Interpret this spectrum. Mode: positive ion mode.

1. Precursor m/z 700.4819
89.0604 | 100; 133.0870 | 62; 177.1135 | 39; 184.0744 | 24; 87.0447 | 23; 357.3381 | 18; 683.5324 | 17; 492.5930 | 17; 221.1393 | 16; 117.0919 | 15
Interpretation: Fragments with one fitting formula: 89.0604 C4H9O2+, 87.0447 C4H7O2+. Often a marker: 89.0604 (polyethylene glycol unit); isomers are possible. The spectrum may be mixed. Elutes at 6.0 min. Collision energy 35.

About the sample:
Organism: Homo sapiens
MS platform: Obitrap ID-X Tribrid
Material: tibial bone
Clinical group: deceased body donor
Decomposition stage: Fresh
Method: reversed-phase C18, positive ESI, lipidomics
Time: 2-10 days (fresh, pre-placement)
Title: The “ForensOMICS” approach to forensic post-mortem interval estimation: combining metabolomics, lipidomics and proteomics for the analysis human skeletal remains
